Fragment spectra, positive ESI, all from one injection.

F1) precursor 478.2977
478.2983 61 precursor
398.3414 38 C27H44NO+
380.3310 100 C27H42N+
104.1073 6 C5H14NO+
Call: Tentative composition C27H44NO4S+. Estimated probability 0.56. RT 3.7 min.

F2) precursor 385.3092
385.3098 100 precursor
367.3010 20 C26H39O+
349.2901 18 C26H37+
260.1278 58
227.1802 17 C17H23+
215.1797 14 C16H23+
213.1637 18 C16H21+
175.1485 14 C13H19+
161.1326 23 C12H17+
159.1169 19 C12H15+
149.1325 14 C11H17+
147.1167 26 C11H15+
145.1011 20 C11H13+
135.1170 17 C10H15+
133.1013 14 C10H13+
129.0912 19 C7H13O2+
121.1014 13 C9H13+
119.0855 15 C9H11+
107.0858 21 C8H11+
95.0861 28 C7H11+
93.0705 14 C7H9+
81.0705 18 C6H9+
Call: The ion is C26H41O2+. Estimated probability 1.00. RT 3.7 min.

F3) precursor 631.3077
631.3080 4 precursor
329.1466 100
325.1528 20 C17H22N2NaO3+
206.0787 6 C9H13NNaO3+
205.0707 9
204.0625 21
202.0835 45
180.1019 5 C10H14NO2+
146.0573 6 C7H9NNaO+
132.0419 15 C6H7NNaO+
Call: Tentative composition C33H44N4NaO7+. Estimated probability 0.51. RT 3.7 min.
Chance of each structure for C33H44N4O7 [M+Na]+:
25% CCC1=C(C)C(Cc2[nH]c(Cc3[nH]c(CC4NC(=O)C(C)=C4CCO)c(C)c3CCC(=O)O)c(CCC(=O)O)c2C)NC1=O
75% not listed

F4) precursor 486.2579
486.2595 6 precursor
305.1857 10 C17H25N2O3+
293.1852 16 C16H25N2O3+
194.0811 52 C10H12NO3+
180.1019 100 C10H14NO2+
168.1018 26 C9H14NO2+
166.0865 10 C9H12NO2+
152.0707 22 C8H10NO2+
150.0907 4 C9H12NO+
Call: Ion C26H36N3O6+, likely [M+H]+ of C26H35N3O6; structure open. Estimated probability 0.80. RT 3.7 min.
Chance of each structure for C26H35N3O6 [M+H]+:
12% CCC1C(=O)NC(Cc2[nH]c(Cc3[nH]c(C=O)c(C)c3CCC(=O)O)c(CCC(=O)O)c2C)C1C (in silico)
88% not listed

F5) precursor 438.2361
309.1829 11 C19H23N3O+•
291.1700 12 C16H23N2O3+
166.0859 6 C9H12NO2+
130.0652 100 C9H8N+
126.0915 13 C7H12NO+
83.0861 5 C6H11+
Call: Ion C25H32N3O4+, likely [M+H]+ of C25H31N3O4; structure open. Estimated probability 0.74. RT 3.7 min.

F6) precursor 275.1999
275.2006 100 precursor
257.1901 11 C18H25O+
159.1168 12 C12H15+
150.0913 34
149.0962 13 C10H13O+
147.1167 18 C11H15+
145.1011 12 C11H13+
133.1013 27 C10H13+
131.0858 10 C10H11+
126.0914 30
121.1013 11 C9H13+
119.0859 18 C9H11+
107.0857 9 C8H11+
105.0703 18 C8H9+
95.0861 13 C7H11+
93.0704 12 C7H9+
91.0546 12 C7H7+
83.0861 24 C6H11+
81.0705 15 C6H9+
79.0547 11 C6H7+
67.0549 11 C5H7+
55.0551 18 C4H7+
Call: The ion is C18H27O2+. Estimated probability 1.00. RT 3.7 min.

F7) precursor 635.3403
331.1626 100
327.1676 13
206.0791 15 C9H13NNaO3+
204.0630 11 C9H11NNaO3+
202.0838 40 C10H13NNaO2+
148.0731 16 C7H11NNaO+
Call: Tentative composition C33H48N4NaO7+. A better scan would help confirm this. Estimated probability 0.73. RT 3.7 min.

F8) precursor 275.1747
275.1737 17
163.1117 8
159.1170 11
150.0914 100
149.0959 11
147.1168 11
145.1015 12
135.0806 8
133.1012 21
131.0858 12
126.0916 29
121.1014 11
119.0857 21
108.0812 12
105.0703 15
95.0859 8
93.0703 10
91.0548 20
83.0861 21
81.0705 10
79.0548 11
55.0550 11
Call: Tentative formulas, best first: C16H23N2O2+ (score 0.69, explains 100%). If right, neutral C16H22N2O2, [M+H]+. If C16H23N2O2+: fragment formulas: 163.1117 C11H15O+, 159.1170 C12H15+, 150.0914 C9H12NO+, 149.0959 C10H13O+, 147.1168 C11H15+, 145.1015 C11H13+, 135.0806 C9H11O+, 133.1012 C10H13+, 131.0858 C10H11+, 126.0916 C7H12NO+, 121.1014 C9H13+, 119.0857 C9H11+, 108.0812 C7H10N+, 105.0703 C8H9+, 95.0859 C7H11+, 93.0703 C7H9+, 91.0548 C7H7+, 83.0861 C6H11+, 81.0705 C6H9+, 79.0548 C6H7+, 55.0550 C4H7+. RT 3.8 min.

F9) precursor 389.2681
389.2699 31 precursor
371.2581 81 C24H35O3+
353.2470 100 C24H33O2+
335.2353 42
325.2517 26 C23H33O+
317.2269 11 C24H29+
307.2419 15 C23H31+
245.1545 16 C16H21O2+
229.1591 13 C16H21O+
225.1643 11 C17H21+
213.1636 12 C16H21+
211.1485 14 C16H19+
199.1482 20 C15H19+
197.1326 17 C15H17+
159.1172 18 C12H15+
157.1012 13 C12H13+
145.1014 27 C11H13+
119.0855 15 C9H11+
107.0859 14 C8H11+
95.0860 17 C7H11+
93.0704 11 C7H9+
81.0705 11 C6H9+
Call: The ion is C24H37O4+. Class: Steroids and steroid derivatives. A better scan would help confirm this. Estimated probability 0.98. RT 3.8 min.
Chance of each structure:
6% 3,6-Diketocholanic acid, CC(CCC(=O)O)C1CCC2C3CC(=O)C4CC(=O)CCC4(C)C3CCC12C as [M+H]+
6% CC(CCC(=O)O)C1CCC2C3C(=O)C(O)C4CC(O)CCC4(C)C3CCC12C as [M+H-H2O]+
5% 3beta-Hydroxy-7-oxochol-5-en-24-oic Acid, CC(CCC(=O)O)C1CCC2C3C(=O)C=C4CC(O)CCC4(C)C3CCC12C as [M+H]+
83% not listed

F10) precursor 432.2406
432.2358 13
417.7340 8
414.3360 17
414.2287 22
342.1375 6
309.1924 10
309.1598 9
293.2105 21 C18H29O3+
234.1734 6
228.1048 18 C11H18NO2S+
213.2514 6
201.0941 7 C10H17O2S+
180.1019 19 C10H14NO2+
168.1020 9 C9H14NO2+
162.1120 15 C7H16NO3+
146.0270 100 C5H8NO2S+
126.0910 8 C7H12NO+
109.0773 6
100.0221 28 C4H6NS+
83.0861 12 C6H11+
81.0706 7 C6H9+
Call: Ion C21H38NO6S+, likely [M+H]+ of C21H37NO6S; structure open. A better scan would help confirm this. Estimated probability 0.83. RT 3.8 min.
Chance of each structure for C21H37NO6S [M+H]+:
10% CCCCCC(O)C(C=CC(=O)CCCCCCCC(=O)O)SCC(N)C(=O)O (in silico)
6% CCCCCC1OC1C(CC(=O)CCCCCCCC(=O)O)SCC(N)C(=O)O (in silico)
84% not listed

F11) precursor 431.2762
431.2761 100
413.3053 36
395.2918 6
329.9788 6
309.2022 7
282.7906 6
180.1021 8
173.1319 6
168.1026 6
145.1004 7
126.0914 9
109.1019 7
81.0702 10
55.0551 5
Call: By mass alone: 168.1026 C9H14NO2+, 126.0914 C7H12NO+, 109.1019 C8H13+, 81.0702 C6H9+. RT 3.8 min.

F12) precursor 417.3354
417.3347 32 precursor
399.3256 100 C27H43O2+
381.3151 41 C27H41O+
292.1178 42
255.2105 14 C19H27+
253.1950 15
213.1641 13 C16H21+
199.1485 14 C15H19+
173.1328 16 C13H17+
159.1170 23 C12H15+
147.1165 17 C11H15+
145.1013 32 C11H13+
133.1014 14 C10H13+
126.0914 13
121.1013 14 C9H13+
119.0858 18 C9H11+
109.1015 27 C8H13+
107.0857 18 C8H11+
95.0859 15 C7H11+
93.0702 15 C7H9+
83.0862 13 C6H11+
81.0705 18 C6H9+
Call: The ion is C27H45O3+. Estimated probability 1.00. RT 3.8 min.
Chance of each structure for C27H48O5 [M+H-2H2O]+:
8% CC(CO)CC(O)CC(C)C1CCC2C3C(O)CC4CC(O)CCC4(C)C3CC(O)C12C
3% 5beta-Bufol, CC(CCCC(C)(O)CO)C1CCC2C3C(O)CC4CC(O)CCC4(C)C3CC(O)C12C
89% not listed

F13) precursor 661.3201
369.1414 15
357.1421 100
327.1666 13 C14H23N4O5+
315.1682 39
202.0833 65
190.0469 7
180.1017 16 C10H14NO2+
148.0732 11 C7H11NNaO+
57.0814 6
Call: Ion C34H46N4NaO8+, likely [M+Na]+ of C34H46N4O8; structure open. Class: Tetrapyrroles and derivatives. Estimated probability 0.79. RT 3.9 min.

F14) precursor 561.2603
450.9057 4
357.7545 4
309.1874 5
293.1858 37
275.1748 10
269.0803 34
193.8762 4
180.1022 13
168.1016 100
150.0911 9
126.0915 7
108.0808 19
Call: By mass alone: 126.0915 C7H12NO+, 108.0808 C7H10N+. RT 3.9 min.

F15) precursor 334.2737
334.2741 100 precursor
306.1054 7
242.2102 31
230.0754 18
218.1056 5
210.1129 8
203.1970 5
197.0410 4
166.0870 9 C9H12NO2+
126.0258 6
119.0860 6 C9H11+
105.0455 14
95.0496 37 C6H7O+
91.0548 49 C7H7+
84.0814 5 C5H10N+
83.0866 5 C6H11+
69.0277 4
58.0660 12 C3H8N+
55.0495 4
55.0184 5 C3H3O+
53.0395 9 C4H5+
Call: Tentative composition C21H36NO2+. Estimated probability 0.84. RT 3.9 min.

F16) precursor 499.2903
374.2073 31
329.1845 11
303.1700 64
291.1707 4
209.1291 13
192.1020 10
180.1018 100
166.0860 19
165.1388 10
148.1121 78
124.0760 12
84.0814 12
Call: By mass alone: 165.1388 C10H17N2+, 148.1121 C10H14N+, 124.0760 C7H10NO+, 84.0814 C5H10N+. Tentative formulas, best first: C27H39N4O5+ (score 0.11, explains 91%). RT 3.9 min.

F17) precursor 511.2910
511.2880 28 precursor
457.3065 16
439.2939 9
387.2148 100 C21H29N3O4+•
342.1942 10 C20H26N2O3+•
180.1021 11 C10H14NO2+
150.0915 8 C9H12NO+
Call: Tentative composition C28H39N4O5+. Another ion of the same compound would help confirm this. Estimated probability 0.59. RT 3.9 min.

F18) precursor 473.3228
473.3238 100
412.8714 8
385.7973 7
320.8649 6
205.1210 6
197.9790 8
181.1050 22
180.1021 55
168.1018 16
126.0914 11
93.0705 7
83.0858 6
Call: Tentative composition C27H46NaO5+. Another ion of the same compound would help confirm this. Some main peaks are unassigned, so the spectrum may be mixed. RT 3.9 min.

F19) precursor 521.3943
521.3953 54 precursor
503.3846 35 C30H51N2O4+
485.3727 50 C30H49N2O3+
456.3118 5
440.3513 5 C29H46NO2+
422.3426 8 C29H44NO+
396.1721 9
339.2674 8
339.1219 7
321.2557 6
293.1863 9 C16H25N2O3+
250.1791 5
229.1581 5 C16H21O+
176.1027 5
168.1018 25 C9H14NO2+
147.1129 21 C6H15N2O2+
133.0858 5
130.0864 20 C6H12NO2+
102.0749 4
93.0703 5 C7H9+
89.0601 8
84.0814 100 C5H10N+
Call: [M+H]+ of C30H52N2O5; probably CC(CCC(=O)NCCCCC(N)C(=O)O)C1CCC2C3CCC4CC(O)CCC4(C)C3CC(O)C12C or a near isomer. Class: Steroids and steroid derivatives. Estimated probability 0.86. RT 3.9 min.
Chance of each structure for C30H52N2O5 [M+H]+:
5% Lys-CDCA, CC(CCC(=O)NC(CCCCN)C(=O)O)C1CCC2C3C(O)CC4CC(O)CCC4(C)C3CCC12C
4% CC(CCC(=O)NCCCCC(N)C(=O)O)C1CCC2C3C(O)CC4CC(O)CCC4(C)C3CCC12C (in silico)
4% CC(CCC(=O)NCCCCC(N)C(=O)O)C1CCC2C3CCC4CC(O)CCC4(C)C3CC(O)C12C
4% CC(CCC(=O)NCCCCC(N)C(=O)O)C1CCC2C3CC(O)C4CC(O)CCC4(C)C3CCC12C (in silico)
83% not listed

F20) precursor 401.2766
401.2782 100 precursor
383.2935 3
365.2847 4
347.2739 3
276.1225 1
251.1805 1 C19H23+
239.1791 1
213.1644 2 C16H21+
209.8431 1
197.1327 2 C15H17+
147.1171 2 C11H15+
145.1014 2 C11H13+
135.1178 1 C10H15+
126.0915 5 C7H12NO+
123.1177 1 C9H15+
121.1017 1 C9H13+
107.0861 2 C8H11+
95.0863 4 C7H11+
93.0704 1 C7H9+
83.0864 5 C6H11+
69.0708 1 C5H9+
55.0551 2 C4H7+
Call: Ion C22H38N2NaO3+, likely [M+Na]+ of C22H38N2O3; structure open. Another ion of the same compound would help confirm this. Estimated probability 0.82. RT 3.9 min.

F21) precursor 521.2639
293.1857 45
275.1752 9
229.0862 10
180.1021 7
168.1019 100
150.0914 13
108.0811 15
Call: Tentative formulas, best first: C30H37N2O6+ (score 0.54, explains 92%). If C30H37N2O6+: fragments: 293.1857 C16H25N2O3+, 275.1752 C16H23N2O2+, 229.0862 C14H13O3+, 180.1021 C10H14NO2+, 168.1019 C9H14NO2+, 150.0914 C9H12NO+, 108.0811 C7H10N+. RT 4.0 min.

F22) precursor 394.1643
394.1650 6 precursor
185.0961 100 C13H13O+ (*C(C)c1ccc2cc(OC)ccc2c1)
182.0813 12 C9H12NO3+ (*NC(Cc1ccc(O)cc1)C(=O)O)
165.0549 7 C9H9O3+ (*C(Cc1ccc(O)cc1)C(=O)O)
136.0758 18 C8H10NO+ tyrosine immonium
Call: Likely COc1ccc2cc(C(C)C(=O)NC(Cc3ccc(O)cc3)C(=O)O)ccc2c1 (C23H23NO5, [M+H]+). Class: Carboxylic acids and derivatives. Estimated probability 0.73. RT 4.0 min.
Chance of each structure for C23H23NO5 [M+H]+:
73% COc1ccc2cc(C(C)C(=O)NC(Cc3ccc(O)cc3)C(=O)O)ccc2c1
27% not listed

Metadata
Source: Homo sapiens
Acquired on: Q Exactive
Run details: material: feces; time: visit T2; extract: methanol-water (1:1); clinical group: rheumatoid arthritis; method: C18 reverse phase, ESI positive, Q Exactive; treatment: anti-inflammatory diet
Data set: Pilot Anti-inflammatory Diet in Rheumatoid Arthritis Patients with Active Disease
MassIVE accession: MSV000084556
